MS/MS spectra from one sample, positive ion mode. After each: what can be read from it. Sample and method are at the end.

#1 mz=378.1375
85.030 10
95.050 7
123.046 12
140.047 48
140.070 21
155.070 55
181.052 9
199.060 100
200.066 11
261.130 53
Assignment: Best ion formula, uncertain: C15H24NO10+. Likely class: Tannins. This scan alone may not settle the call. Retention time: 63 s.
Peak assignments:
  199.060 C9H11O5+
  155.070 C8H11O3+
  140.047 C7H8O3+•
  95.050 C6H7O+

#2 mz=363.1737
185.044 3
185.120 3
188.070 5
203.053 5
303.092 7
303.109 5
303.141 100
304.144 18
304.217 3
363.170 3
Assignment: Formula candidates: C19H27N2O3S+ 0.20. Retention time: 65 s.

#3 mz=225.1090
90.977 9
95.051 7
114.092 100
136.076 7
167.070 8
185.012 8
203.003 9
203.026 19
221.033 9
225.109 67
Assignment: Best ion formula, uncertain: C10H18NaO4+. This scan alone may not settle the call. Much of the strong signal is not assigned to this ion. Retention time: 62 s.

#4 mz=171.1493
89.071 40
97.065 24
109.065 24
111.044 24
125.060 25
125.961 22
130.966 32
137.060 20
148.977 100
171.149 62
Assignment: Best ion formula, uncertain: C9H19N2O+. Much of the strong signal is not assigned to this ion. Retention time: 63 s.

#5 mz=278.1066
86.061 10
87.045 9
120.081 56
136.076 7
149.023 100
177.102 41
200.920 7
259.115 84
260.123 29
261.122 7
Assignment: Small ions: 136.076 C8H10NO+, 120.081 C8H10N+. Possible markers: 120.081 (phenylalanine immonium). Retention time: 63 s.

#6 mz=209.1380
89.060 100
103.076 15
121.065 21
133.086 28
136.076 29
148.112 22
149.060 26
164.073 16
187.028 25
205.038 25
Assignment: C9H21O5+; most likely C9H20O5 as [M+H]+. No structure assigned. Much of the strong signal is not assigned to this ion. Retention time: 63 s.

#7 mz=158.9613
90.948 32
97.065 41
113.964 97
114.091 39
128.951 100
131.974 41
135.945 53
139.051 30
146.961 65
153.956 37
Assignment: Reads as inorganic or metal-containing ion. Retention time: 64 s.

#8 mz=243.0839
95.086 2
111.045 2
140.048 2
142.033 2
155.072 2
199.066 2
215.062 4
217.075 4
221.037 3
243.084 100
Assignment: No confident match or formula. Retention time: 66 s.

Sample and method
Listed for the study as a whole: Homo sapiens, environmental samples
MS platform: Orbitrap (Q-Exactive)
Study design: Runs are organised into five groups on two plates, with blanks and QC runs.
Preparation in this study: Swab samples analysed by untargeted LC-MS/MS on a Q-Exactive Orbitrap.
Material: swab
Repository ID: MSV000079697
